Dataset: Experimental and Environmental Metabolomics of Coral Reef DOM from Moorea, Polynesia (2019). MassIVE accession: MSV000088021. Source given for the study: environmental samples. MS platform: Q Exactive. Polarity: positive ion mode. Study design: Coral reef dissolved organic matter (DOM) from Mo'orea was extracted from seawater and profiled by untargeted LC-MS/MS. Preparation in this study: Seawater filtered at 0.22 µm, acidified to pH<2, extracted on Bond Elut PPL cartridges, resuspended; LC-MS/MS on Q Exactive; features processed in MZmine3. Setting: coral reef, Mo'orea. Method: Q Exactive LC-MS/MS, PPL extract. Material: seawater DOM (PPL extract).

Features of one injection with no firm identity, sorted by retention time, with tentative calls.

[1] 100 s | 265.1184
265.1199 100 C13H17N2O4+ precursor
248.0923 3 C13H14NO4+ (loss of NH3)
247.1441 15
247.1084 23 C13H15N2O3+ (loss of H2O)
247.0695 2
229.1333 3
229.0992 5
221.1292 3 C12H17N2O2+ (loss of CO2)
219.1155 5
191.0700 2 C11H11O3+ (loss of C2H6N2O)
174.0784 2
166.0865 3 C9H12NO2+ (loss of C4H5NO2)
159.1173 2 C12H15+ (loss of CH2N2O4)
131.0857 2 C10H11+ (loss of C3H6N2O4)
120.0808 6 C8H10N+ (loss of C5H7NO4)
119.0857 2 C9H11+ (loss of C4H6N2O4)
107.0857 2 C8H11+ (loss of C5H6N2O4)
100.0758 3 C5H10NO+ (loss of C8H7NO3)
Call: Ion formula C13H17N2O4+; adduct and structure open. This scan alone may not settle the call.

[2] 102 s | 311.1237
311.1245 100 C14H19N2O6+ precursor
294.0983 26 C14H16NO6+ (loss of NH3)
293.1538 28
293.1135 74 C14H17N2O5+ (loss of H2O)
275.1389 10
275.1028 22 C14H15N2O4+ (loss of 2 H2O)
266.1017 10 C13H16NO5+ (loss of CH3NO)
265.1180 20 C13H17N2O4+ (loss of CH2O2)
249.1231 11 C13H17N2O3+ (loss of CH2O3)
248.0919 12 C13H14NO4+ (loss of CH5NO2)
247.1073 15 C13H15N2O3+ (loss of CH2O2 + H2O)
204.1020 8 C12H14NO2+ (loss of C2H5NO4)
153.1024 10 C8H13N2O+ (loss of C6H6O5)
136.0756 18 C8H10NO+ (loss of C6H9NO5)
123.0799 8 C8H11O+ (loss of C6H8N2O5)
122.0713 9
110.0601 8 C6H8NO+
86.0966 16 C5H12N+
Call: C14H19N2O6+; most likely C14H18N2O6 as [M+H]+. No structure assigned.

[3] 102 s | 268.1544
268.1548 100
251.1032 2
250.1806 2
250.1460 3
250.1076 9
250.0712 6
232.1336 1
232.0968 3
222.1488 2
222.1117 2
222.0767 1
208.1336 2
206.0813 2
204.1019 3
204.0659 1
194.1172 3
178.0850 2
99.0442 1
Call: Ion formula C14H22NO4+; adduct and structure open.

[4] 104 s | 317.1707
317.1728 100 C14H25N2O6+ precursor
300.1062 4
270.1211 10 C12H18N2O5+•
258.1576 8
252.1104 5 C12H16N2O4+•
241.1550 4 C12H21N2O3+ (loss of C2H4O3)
239.1031 3 C11H15N2O4+ (loss of C3H10O2)
226.1312 9 C11H18N2O3+•
225.1246 3
199.1078 4 C9H15N2O3+ (loss of C5H10O3)
197.0924 10 C9H13N2O3+ (loss of C5H12O3)
186.1002 12
153.0295 4 C6H5N2O3+ (loss of C8H20O3)
122.0094 4 C2H4NO5+ (loss of C12H21NO)
116.0530 4
103.0948 4
102.0916 5 C5H12NO+
88.0217 4
Call: C14H25N2O6+; most likely C14H24N2O6 as [M+H]+. No structure assigned.

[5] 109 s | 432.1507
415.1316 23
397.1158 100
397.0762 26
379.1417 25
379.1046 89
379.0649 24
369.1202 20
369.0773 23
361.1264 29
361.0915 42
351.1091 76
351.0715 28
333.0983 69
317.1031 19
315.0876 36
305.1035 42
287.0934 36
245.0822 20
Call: Ion formula C18H26NO11+; adduct and structure open. This scan alone may not settle the call.

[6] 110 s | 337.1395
337.1414 100 C16H21N2O6+ precursor
320.1187 6
319.1654 5
319.1298 35 C16H19N2O5+ (loss of H2O)
319.0924 11
301.1183 9 C16H17N2O4+ (loss of 2 H2O)
291.1349 8 C15H19N2O4+ (loss of CH2O2)
291.0977 7 C14H15N2O5+ (loss of C2H6O)
277.1182 5 C14H17N2O4+ (loss of C2H4O2)
275.1389 5 C15H19N2O3+ (loss of CH2O3)
274.1071 5 C15H16NO4+ (loss of CH5NO2)
273.1214 4 C12H19NO6+•
273.0869 4 C14H13N2O4+ (loss of C2H8O2)
248.0948 3
145.1016 3 C11H13+ (loss of C5H8N2O6)
110.0607 3 C6H8NO+
109.0653 4 C7H9O+
99.0445 3 C5H7O2+
Call: Tentative composition C16H21N2O6+.

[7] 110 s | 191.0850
191.0848 100 C7H15N2O2S+ precursor
173.0949 2
172.9556 3
167.9773 1
159.0578 2 C6H11N2OS+ (loss of CH4O)
145.1011 4
139.9822 2
131.0858 2
117.0700 2
105.0482 53 C3H9N2S+ (loss of C4H6O2)
99.0441 3 C5H7O2+ (loss of C2H8N2S)
97.0649 3 C6H9O+ (loss of CH6N2OS)
93.0700 2
89.0598 2
88.0217 26 C3H6NS+ (loss of C4H9NO2)
87.0442 32 C4H7O2+ (loss of C3H8N2S)
85.0285 2
81.0338 2
Call: C7H15N2O2S+; most likely C7H14N2O2S as [M+H]+. No structure assigned.

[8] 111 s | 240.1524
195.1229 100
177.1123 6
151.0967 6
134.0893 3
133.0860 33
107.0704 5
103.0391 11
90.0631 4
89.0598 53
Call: [M+H]+ of C10H22O6, probably pentaethylene glycol, OCCOCCOCCOCCOCCO. The selected precursor is its M+1 isotope peak.

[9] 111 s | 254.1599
237.1244 11
236.1639 20
236.1290 17
236.0915 37
236.0558 11
219.1222 11 C10H19O5+ (loss of H2O + NH3)
218.0818 8
209.1019 31 C8H17O6+ (loss of C2H7N)
208.0965 13
191.0921 10 C8H15O5+ (loss of C2H9NO)
190.0859 10
176.0707 7
163.0967 29 C7H15O4+ (loss of C3H9NO2)
149.0603 7
131.0705 15 C6H11O3+ (loss of C4H13NO3)
103.0391 16 C4H7O3+ (loss of C6H17NO3)
89.0598 11 C4H9O2+ (loss of C6H15NO4)
87.0442 100 C4H7O2+ (loss of C6H17NO4)
Call: C10H24NO6+; most likely C10H20O6 as [M+NH4]+. No structure assigned.

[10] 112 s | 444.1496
427.1282 46
409.1161 100
409.0739 29
391.1408 22
391.1013 93
381.1219 43
373.0919 37 C19H17O8+ (loss of H9NO3)
363.1087 75 C18H19O8+ (loss of CH7NO3)
363.0704 26 C17H15O9+ (loss of C2H11NO2)
345.1345 23
345.0972 56 C18H17O7+ (loss of CH9NO4)
327.0862 31 C18H15O6+ (loss of CH11NO5)
317.1032 39 C17H17O6+ (loss of C2H9NO5)
301.1076 25 C17H17O5+ (loss of C2H9NO6)
299.0913 31 C17H15O5+ (loss of C2H11NO6)
255.1019 26 C16H15O3+ (loss of C3H11NO8)
111.0441 24 C6H7O2+
103.0391 32 C4H7O3+
Call: C19H26NO11+; most likely C19H22O11 as [M+NH4]+. No structure assigned.

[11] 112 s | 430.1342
413.1038 47
395.1375 39
395.0927 100
377.1245 56
377.0864 73 C18H17O9+ (loss of 2 H2O + NH3)
367.1002 35
359.1136 37
359.0753 25
349.1292 36
349.0920 71 C17H17O8+ (loss of CH7NO3)
331.1180 39
331.0810 48 C17H15O7+ (loss of CH9NO4)
313.1075 27
303.0865 33 C16H15O6+ (loss of C2H9NO5)
285.1072 26
285.0753 24 C16H13O5+ (loss of C2H11NO6)
241.0868 22 C15H13O3+ (loss of C3H11NO8)
213.0914 24 C14H13O2+
Call: C18H24NO11+; most likely C18H20O11 as [M+NH4]+. No structure assigned.

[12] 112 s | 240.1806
195.1228 100 C8H19O5+ (loss of C2H7N)
177.1122 6 C8H17O4+ (loss of C2H9NO)
151.0966 6 C6H15O4+ (loss of C4H11NO)
134.0892 3
133.0860 33
107.0703 5 C4H11O3+ (loss of C6H15NO2)
103.0390 12 C4H7O3+ (loss of C6H19NO2)
90.0631 4
89.0598 54 C4H9O2+ (loss of C6H17NO3)
Call: [M+NH4]+ of C10H22O5, probably 3,6,9,12-Tetraoxatetradecan-1-ol, CCOCCOCCOCCOCCO.
Possible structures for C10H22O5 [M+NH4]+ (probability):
  3,6,9,12-Tetraoxatetradecan-1-ol, CCOCCOCCOCCOCCO: 73%
  something else: 27%

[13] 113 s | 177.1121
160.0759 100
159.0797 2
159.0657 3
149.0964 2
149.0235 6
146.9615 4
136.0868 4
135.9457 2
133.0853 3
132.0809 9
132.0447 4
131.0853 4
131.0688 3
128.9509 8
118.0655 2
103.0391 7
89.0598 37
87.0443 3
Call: C8H17O4+; most likely C8H16O4 as [M+H]+. No structure assigned. Some main peaks are unassigned, so the spectrum may be mixed.

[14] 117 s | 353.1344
353.1356 100 C16H21N2O7+ precursor
336.1521 8
336.1117 23
335.1617 14
335.1249 82 C16H19N2O6+ (loss of H2O)
335.0867 12
318.0983 14 C16H16NO6+ (loss of H2O + NH3)
317.1134 24 C16H17N2O5+ (loss of 2 H2O)
308.1146 8
307.1303 20
293.1135 12 C14H17N2O5+ (loss of C2H4O2)
291.1351 11 C15H19N2O4+ (loss of CH2O3)
290.1047 12
289.1180 17 C15H17N2O4+ (loss of CH2O2 + H2O)
275.1013 8
272.0929 8 C15H14NO4+ (loss of CH7NO3)
246.1135 8 C14H16NO3+ (loss of C2H5NO4)
164.0711 8 C9H10NO2+ (loss of C7H11NO5)
Call: Tentative composition C16H21N2O7+.

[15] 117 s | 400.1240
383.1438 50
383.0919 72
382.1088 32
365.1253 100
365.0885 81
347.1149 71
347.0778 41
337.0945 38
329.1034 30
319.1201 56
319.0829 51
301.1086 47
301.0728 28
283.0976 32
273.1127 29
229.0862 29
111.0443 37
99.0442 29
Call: Tentative composition C17H22NO10+.

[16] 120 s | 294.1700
294.1707 100 C16H24NO4+ precursor
277.1176 4
276.1616 1
276.1247 7
276.0880 3
259.1146 1
258.1133 2
249.1250 2
248.1295 1
248.0902 2
241.1050 1
234.1490 5 C14H20NO2+ (loss of C2H4O2)
230.1184 1 C14H16NO2+ (loss of C2H8O2)
204.1019 1 C12H14NO2+ (loss of C4H10O2)
113.0599 2 C6H9O2+ (loss of C10H15NO2)
101.0598 2 C5H9O2+ (loss of C11H15NO2)
95.0492 1 C6H7O+ (loss of C10H17NO3)
83.0493 1 C5H7O+
Call: Tentative composition C16H24NO4+.

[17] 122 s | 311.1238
311.1241 100 C14H19N2O6+ precursor
294.1375 10
294.0982 23 C14H16NO6+ (loss of NH3)
293.1548 46
293.1131 62 C14H17N2O5+ (loss of H2O)
276.0869 12 C14H14NO5+ (loss of H2O + NH3)
275.1382 15
275.1009 14
266.1012 14
265.1183 24 C13H17N2O4+ (loss of CH2O2)
251.1044 10
248.0921 16 C13H14NO4+ (loss of CH5NO2)
247.1454 13
247.1062 11
232.0968 10 C13H14NO3+ (loss of CH5NO3)
161.0962 10 C11H13O+ (loss of C3H6N2O5)
123.0794 12
122.0713 17
Call: C14H19N2O6+; most likely C14H18N2O6 as [M+H]+. No structure assigned.

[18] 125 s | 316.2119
299.1197 5
299.0809 2
298.1352 3
298.0972 3
281.1073 7
281.0707 3
263.0955 5
235.0963 5
217.0854 3
175.0971 5 C8H15O4+ (loss of C8H15NO)
137.0598 2
128.1072 4
123.1169 22 C9H15+ (loss of C7H15NO5)
115.0389 5 C5H7O3+
102.0914 100 C5H12NO+
87.0442 28 C4H7O2+
84.0809 6 C5H10N+
81.0701 6 C6H9+
Call: C16H30NO5+; most likely C16H29NO5 as [M+H]+. No structure assigned.
Possible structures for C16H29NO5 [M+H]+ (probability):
  COC(=O)CCC(=O)OCCN1C(C)(C)CC(O)CC1(C)C: 20%
  CC1(C)CC(OC(=O)CCCC(=O)O)CC(C)(C)N1CCO (in silico): 10%
  something else: 70%

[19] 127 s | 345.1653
345.1664 100 C15H25N2O7+ precursor
328.1052 5
310.0947 6
282.0986 4
271.1291 74 C12H19N2O5+ (loss of C3H6O2)
256.1057 19 C11H16N2O5+•
238.0938 6
227.1398 3
225.1239 5 C11H17N2O3+ (loss of C4H8O4)
212.1161 10 C10H16N2O3+•
211.1079 28 C10H15N2O3+ (loss of C5H10O4)
210.0995 4
197.0923 17 C9H13N2O3+ (loss of C6H12O4)
186.0998 3
173.0958 3
151.0754 2
109.0650 3
89.0600 3
Call: C15H25N2O7+; most likely C15H24N2O7 as [M+H]+. No structure assigned. This scan alone may not settle the call.

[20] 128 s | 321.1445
306.1456 13
306.0948 15
305.1498 43
305.1131 100 C15H17N2O5+ (loss of CH4)
291.0983 9 C14H15N2O5+ (loss of C2H6)
287.1021 32 C15H15N2O4+ (loss of CH6O)
278.1003 13
277.1185 35 C14H17N2O4+ (loss of C2H4O)
263.1039 14
261.1236 17 C14H17N2O3+ (loss of C2H4O2)
260.0926 16 C14H14NO4+ (loss of C2H7NO)
259.1064 17
244.0946 10
234.1127 10 C13H16NO3+ (loss of C3H5NO2)
232.0965 10 C13H14NO3+ (loss of C3H7NO2)
216.1020 12 C13H14NO2+ (loss of C3H7NO3)
138.0554 10 C7H8NO2+ (loss of C9H13NO3)
95.0493 10 C6H7O+
Call: Ion formula C16H21N2O5+; adduct and structure open. This scan alone may not settle the call.

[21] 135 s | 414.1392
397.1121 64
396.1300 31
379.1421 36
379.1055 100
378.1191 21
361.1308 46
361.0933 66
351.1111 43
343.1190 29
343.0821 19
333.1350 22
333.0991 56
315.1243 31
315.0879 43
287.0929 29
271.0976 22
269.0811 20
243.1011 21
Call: Ion formula C18H24NO10+; adduct and structure open.

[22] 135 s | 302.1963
302.1969 62 C15H28NO5+ precursor
128.1070 4
123.1169 28 C9H15+ (loss of C6H13NO5)
102.0914 100 C5H12NO+
84.0809 4 C5H10N+
81.0701 6 C6H9+
Call: Tentatively CC1(C)CC(OC(=O)CCC(=O)O)CC(C)(C)N1CCO or a related isomer (C15H27NO5, [M+H]+).
Possible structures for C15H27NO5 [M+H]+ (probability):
  CC1(C)CC(OC(=O)CCC(=O)O)CC(C)(C)N1CCO: 38%
  CC1(C)CC(O)CC(C)(C)N1CCOC(=O)CCC(=O)O: 5%
  CCON1C(C)(C)CC(OC(=O)CCC(=O)O)CC1(C)C: 4%
  CC(O)N1C(C)(C)CC(OC(=O)CCC(=O)O)CC1(C)C: 3%
  something else: 50%

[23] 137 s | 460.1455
425.1517 36
425.1021 92
407.1457 64
407.0894 100
397.1125 47 C18H21O10+ (loss of CH5NO2)
389.1286 48
389.0799 55
379.1029 97 C18H19O9+ (loss of CH7NO3)
371.1134 31
361.1289 54
361.0916 73 C18H17O8+ (loss of CH9NO4)
351.1071 30 C17H19O8+ (loss of C2H7NO4)
343.1174 50
343.0808 33 C18H15O7+ (loss of CH11NO5)
333.0967 38 C17H17O7+ (loss of C2H9NO5)
317.1028 33 C17H17O6+ (loss of C2H9NO6)
315.0864 41 C17H15O6+ (loss of C2H11NO6)
287.0917 35 C16H15O5+ (loss of C3H11NO7)
Call: Ion formula C19H26NO12+; adduct and structure open. This scan alone may not settle the call.

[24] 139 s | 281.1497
281.1507 100 C14H21N2O4+ precursor
264.1223 5 C14H18NO4+ (loss of NH3)
264.0864 4
263.1395 21 C14H19N2O3+ (loss of H2O)
263.1036 12
245.1284 8 C14H17N2O2+ (loss of 2 H2O)
235.1466 4
235.1080 5 C12H15N2O3+ (loss of C2H6O)
192.1017 3 C11H14NO2+ (loss of C3H7NO2)
176.1071 4 C11H14NO+ (loss of C3H7NO3)
162.0415 6 C8H6N2O2+•
161.0959 3 C11H13O+ (loss of C3H8N2O3)
147.0918 3 C9H11N2+ (loss of C5H10O4)
136.0620 7
135.0804 3 C9H11O+ (loss of C5H10N2O3)
124.0758 6 C7H10NO+ (loss of C7H11NO3)
119.0857 3 C9H11+ (loss of C5H10N2O4)
87.0442 3 C4H7O2+ (loss of C10H14N2O2)
Call: Ion formula C14H21N2O4+; adduct and structure open. This scan alone may not settle the call.

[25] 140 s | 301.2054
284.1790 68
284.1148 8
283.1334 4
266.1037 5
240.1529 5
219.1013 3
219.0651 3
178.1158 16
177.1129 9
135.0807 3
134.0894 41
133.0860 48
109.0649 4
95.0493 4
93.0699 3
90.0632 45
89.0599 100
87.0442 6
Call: Tentative composition C12H30NO7+. The selected precursor is its M+1 isotope peak.
